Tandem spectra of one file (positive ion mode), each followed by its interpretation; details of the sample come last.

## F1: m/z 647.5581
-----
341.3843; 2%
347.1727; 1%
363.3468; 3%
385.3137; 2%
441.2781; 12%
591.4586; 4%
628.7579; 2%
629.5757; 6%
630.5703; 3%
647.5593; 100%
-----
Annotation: Ion formula C39H76NaO5+; adduct and structure open. This scan alone may not settle the call. Retention 1505 s.

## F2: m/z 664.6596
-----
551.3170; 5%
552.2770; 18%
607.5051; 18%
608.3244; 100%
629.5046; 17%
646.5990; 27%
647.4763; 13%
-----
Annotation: Tentative composition C43H86NO3+. This scan alone may not settle the call. Much of the strong signal is not assigned to this ion. Retention 1533 s.

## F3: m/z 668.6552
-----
264.2689; 35% [C18H34N+]
265.2528; 12% [C18H33O+]
282.2796; 53% [C18H36NO+]
283.2634; 5% [C18H35O2+]
300.2899; 57% [C18H38NO2+]
311.2948; 4%
318.3005; 24% [C18H40NO3+]
368.3892; 17% [C24H50NO+]
632.6352; 20% [C42H82NO2+ (2 H2O lost)]
650.6455; 100% [C42H84NO3+ (H2O lost)]
-----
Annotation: Likely the lipid Cer 42:0;O3 (C42H85NO4, [M+H]+). (p = 0.72). Retention 1491 s.

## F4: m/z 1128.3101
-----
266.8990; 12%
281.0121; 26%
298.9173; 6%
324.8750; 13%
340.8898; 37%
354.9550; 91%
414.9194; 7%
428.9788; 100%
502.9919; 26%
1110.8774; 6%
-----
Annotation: Likely siloxane background ion. This scan alone may not settle the call. (p = 0.93). Retention 1524 s.

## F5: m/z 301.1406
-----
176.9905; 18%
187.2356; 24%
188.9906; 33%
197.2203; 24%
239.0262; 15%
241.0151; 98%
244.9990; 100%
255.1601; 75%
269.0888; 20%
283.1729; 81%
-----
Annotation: Tentative composition C16H22NaO4+. This scan alone may not settle the call. Much of the strong signal is not assigned to this ion. Retention 1567 s.

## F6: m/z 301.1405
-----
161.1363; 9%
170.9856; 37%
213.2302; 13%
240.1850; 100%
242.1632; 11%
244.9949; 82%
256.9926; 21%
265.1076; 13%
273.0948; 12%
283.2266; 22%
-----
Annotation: Tentative composition C16H22NaO4+. This scan alone may not settle the call. Much of the strong signal is not assigned to this ion. Retention 1529 s.

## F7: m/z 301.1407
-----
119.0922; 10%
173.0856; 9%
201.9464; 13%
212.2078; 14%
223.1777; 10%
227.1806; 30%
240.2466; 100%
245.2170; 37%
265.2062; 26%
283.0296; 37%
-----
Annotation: Ion formula C16H22NaO4+; adduct and structure open. This ion alone may not settle the call. Much of the strong signal is not assigned to this ion. Retention 1498 s.

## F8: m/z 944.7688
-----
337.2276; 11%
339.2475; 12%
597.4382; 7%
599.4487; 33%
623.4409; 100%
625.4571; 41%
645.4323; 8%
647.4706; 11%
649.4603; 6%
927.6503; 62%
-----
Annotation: Tentative composition C61H102NO6+. This scan alone may not settle the call. Much of the strong signal is not assigned to this ion. Retention 1594 s.

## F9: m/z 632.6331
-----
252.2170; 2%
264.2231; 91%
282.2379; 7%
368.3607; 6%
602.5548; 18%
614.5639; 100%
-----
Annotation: Ion formula C42H82NO2+; adduct and structure open. This scan alone may not settle the call. Much of the strong signal is not assigned to this ion. Retention 1521 s.

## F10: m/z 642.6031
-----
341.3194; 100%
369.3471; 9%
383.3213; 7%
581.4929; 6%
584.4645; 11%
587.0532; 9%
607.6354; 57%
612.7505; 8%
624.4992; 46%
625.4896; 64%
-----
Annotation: Tentative composition C39H80NO5+. Retention 1504 s.

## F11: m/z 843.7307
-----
184.0150; 100% [C7H7NO3P+]
783.7010; 2%
825.0370; 3%
825.7200; 34% [C49H98N2O5P+ (H2O lost)]
-----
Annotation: Likely the lipid SM 44:1;O2 (C49H99N2O6P, [M+H]+). This scan alone may not settle the call. (p = 0.82). Retention 1511 s.

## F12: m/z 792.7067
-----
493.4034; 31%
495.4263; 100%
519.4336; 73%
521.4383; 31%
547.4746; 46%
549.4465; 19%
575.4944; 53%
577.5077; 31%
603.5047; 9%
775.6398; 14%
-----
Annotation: Ion formula C49H94NO6+; adduct and structure open. Retention 1602 s.

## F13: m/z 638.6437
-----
266.2845; 17% [C18H36N+]
270.2791; 3%
283.2633; 2%
284.2949; 33% [C18H38NO+]
302.3054; 8% [C18H40NO2+]
311.2946; 2%
354.3734; 16% [C23H48NO+]
602.6239; 7% [C41H80NO+ (2 H2O lost)]
620.6339; 100% [C41H82NO2+ (H2O lost)]
638.6510; 2% [C41H84NO3+ precursor]
-----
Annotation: Likely the lipid Cer 41:0;O2 (C41H83NO3, [M+H]+). (p = 0.82). Retention 1514 s.

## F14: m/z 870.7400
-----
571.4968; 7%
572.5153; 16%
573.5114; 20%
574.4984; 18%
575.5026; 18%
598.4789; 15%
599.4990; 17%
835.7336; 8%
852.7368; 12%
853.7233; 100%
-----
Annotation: Tentative composition C55H98NO6+. What was isolated is the M+2 isotope of that ion. Retention 1580 s.

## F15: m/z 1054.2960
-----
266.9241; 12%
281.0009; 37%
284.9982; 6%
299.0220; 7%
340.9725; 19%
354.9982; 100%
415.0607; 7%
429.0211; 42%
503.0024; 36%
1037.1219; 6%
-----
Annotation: Likely siloxane background ion. This scan alone may not settle the call. (p = 0.93). Retention 1502 s.

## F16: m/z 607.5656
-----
95.0855; 31% [C7H11+]
97.1012; 16% [C7H13+]
109.1013; 24% [C8H13+]
111.1170; 10% [C8H15+]
123.1171; 15% [C9H15+]
137.1328; 7% [C10H17+]
151.1485; 3% [C11H19+]
249.2583; 5% [C18H33+]
267.2688; 16% [C18H35O+]
607.5669; 100% [C39H75O4+ precursor]
-----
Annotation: Ion formula C39H75O4+; adduct and structure open. Likely class: Glycerolipids. (p = 1.00). Retention 1499 s.

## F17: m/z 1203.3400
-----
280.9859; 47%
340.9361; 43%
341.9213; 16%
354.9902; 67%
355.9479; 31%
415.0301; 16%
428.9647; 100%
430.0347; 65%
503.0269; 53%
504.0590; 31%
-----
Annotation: Likely siloxane background ion. This scan alone may not settle the call. (p = 0.82). Retention 1545 s.

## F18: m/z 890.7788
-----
95.0853; 45% [C7H11+]
109.1011; 31% [C8H13+]
121.1012; 31% [C9H13+]
279.2320; 30% [C18H31O2+]
315.1931; 41%
317.2090; 30%
577.5190; 99% [C37H69O4+]
591.4991; 100% [C37H67O5+]
603.5349; 34% [C39H71O4+]
617.5141; 78% [C39H69O5+]
-----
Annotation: Tentative composition C55H104NO7+. Retention 1549 s.

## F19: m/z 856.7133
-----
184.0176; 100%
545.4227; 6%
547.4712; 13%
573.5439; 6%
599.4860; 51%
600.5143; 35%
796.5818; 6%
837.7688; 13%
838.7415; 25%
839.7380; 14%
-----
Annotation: Tentative composition C50H99NO7P+. This scan alone may not settle the call. Retention 1509 s.

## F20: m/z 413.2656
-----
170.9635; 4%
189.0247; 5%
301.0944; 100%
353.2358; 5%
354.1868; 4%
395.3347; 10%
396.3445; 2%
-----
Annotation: Ion formula C24H38NaO4+; adduct and structure open. This ion alone may not settle the call. Much of the strong signal is not assigned to this ion. Retention 1508 s.

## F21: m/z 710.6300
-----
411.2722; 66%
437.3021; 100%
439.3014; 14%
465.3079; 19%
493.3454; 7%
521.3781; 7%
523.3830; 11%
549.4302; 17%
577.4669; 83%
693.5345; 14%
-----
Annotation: Ion formula C43H84NO6+; adduct and structure open. This scan alone may not settle the call. Much of the strong signal is not assigned to this ion. Retention 1521 s.

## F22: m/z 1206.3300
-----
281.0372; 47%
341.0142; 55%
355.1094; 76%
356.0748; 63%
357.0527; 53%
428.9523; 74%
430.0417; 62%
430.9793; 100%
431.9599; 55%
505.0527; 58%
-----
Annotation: Likely siloxane background ion. This scan alone may not settle the call. (p = 0.93). Retention 1551 s.

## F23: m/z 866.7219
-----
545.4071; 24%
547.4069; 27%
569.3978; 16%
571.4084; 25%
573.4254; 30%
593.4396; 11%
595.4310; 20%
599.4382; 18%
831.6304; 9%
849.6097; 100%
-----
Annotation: Tentative composition C55H96NO6+. Much of the strong signal is not assigned to this ion. Retention 1562 s.

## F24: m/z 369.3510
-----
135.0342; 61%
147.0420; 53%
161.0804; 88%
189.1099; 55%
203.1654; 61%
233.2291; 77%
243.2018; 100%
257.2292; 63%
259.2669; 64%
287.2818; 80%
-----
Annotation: Ion formula C27H45+; adduct and structure open. This scan alone may not settle the call. Much of the strong signal is not assigned to this ion. Retention 1513 s.

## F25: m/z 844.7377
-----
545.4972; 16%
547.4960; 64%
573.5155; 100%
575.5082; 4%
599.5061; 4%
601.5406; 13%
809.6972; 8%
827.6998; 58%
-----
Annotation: Ion formula C53H98NO6+; adduct and structure open. This scan alone may not settle the call. Retention 1598 s.

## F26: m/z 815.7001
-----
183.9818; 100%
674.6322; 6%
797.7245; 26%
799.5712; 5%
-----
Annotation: Ion formula C47H96N2O6P+; adduct and structure open. This scan alone may not settle the call. Much of the strong signal is not assigned to this ion. Retention 1495 s.

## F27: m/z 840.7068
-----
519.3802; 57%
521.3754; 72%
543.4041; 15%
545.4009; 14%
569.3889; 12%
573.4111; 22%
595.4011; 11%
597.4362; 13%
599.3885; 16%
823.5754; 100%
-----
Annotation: Tentative composition C53H94NO6+. Much of the strong signal is not assigned to this ion. Retention 1562 s.

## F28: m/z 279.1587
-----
149.0235; 100% [C8H5O3+]
-----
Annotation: Likely formula C16H22O4 ([M+H]+, ion C16H23O4+). Likely class: Benzene and substituted derivatives. (p = 0.84). Retention 1529 s.
Candidates for C16H22O4 [M+H]+, with the chance of each: Dibutyl phthalate, CCCCOC(=O)c1ccccc1C(=O)OCCCC: 0.27; Diisobutyl phthalate, CC(C)COC(=O)c1ccccc1C(=O)OCC(C)C: 0.08; Octyl hydrogen phthalate, CCCCCCCCOC(=O)c1ccccc1C(=O)O: 0.06; MEHP, CCCCC(CC)COC(=O)c1ccccc1C(=O)O: 0.05; other: 0.54

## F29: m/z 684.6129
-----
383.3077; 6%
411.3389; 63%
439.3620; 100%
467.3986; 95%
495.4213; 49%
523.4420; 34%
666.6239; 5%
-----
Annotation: Tentative composition C41H82NO6+. Retention 1513 s.

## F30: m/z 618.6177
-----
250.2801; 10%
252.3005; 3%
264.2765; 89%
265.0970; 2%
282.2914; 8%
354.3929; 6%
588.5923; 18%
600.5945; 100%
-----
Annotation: Ion formula C41H80NO2+; adduct and structure open. This scan alone may not settle the call. Much of the strong signal is not assigned to this ion. Retention 1493 s.

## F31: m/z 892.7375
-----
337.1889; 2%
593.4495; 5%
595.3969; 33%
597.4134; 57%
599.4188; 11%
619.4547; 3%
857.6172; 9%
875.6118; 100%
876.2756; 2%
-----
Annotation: Tentative composition C57H98NO6+. Retention 1558 s.

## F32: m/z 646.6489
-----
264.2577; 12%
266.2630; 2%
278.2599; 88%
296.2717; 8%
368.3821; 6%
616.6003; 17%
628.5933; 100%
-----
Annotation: Ion formula C43H84NO2+; adduct and structure open. This scan alone may not settle the call. Much of the strong signal is not assigned to this ion. Retention 1530 s.

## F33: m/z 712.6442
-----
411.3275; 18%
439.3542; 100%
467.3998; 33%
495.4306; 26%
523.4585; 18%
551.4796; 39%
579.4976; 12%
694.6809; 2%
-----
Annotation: Ion formula C43H86NO6+; adduct and structure open. Much of the strong signal is not assigned to this ion. Retention 1563 s.

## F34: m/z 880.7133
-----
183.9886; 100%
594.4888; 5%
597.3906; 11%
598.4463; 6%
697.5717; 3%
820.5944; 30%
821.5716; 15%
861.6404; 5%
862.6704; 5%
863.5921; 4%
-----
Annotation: Ion formula C52H99NO7P+; adduct and structure open. This scan alone may not settle the call. Retention 1494 s.

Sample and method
MS platform: LTQ Velos ETD
Method: LC-MS/MS lipidomics, positive mode
Run type: pooled QC
Data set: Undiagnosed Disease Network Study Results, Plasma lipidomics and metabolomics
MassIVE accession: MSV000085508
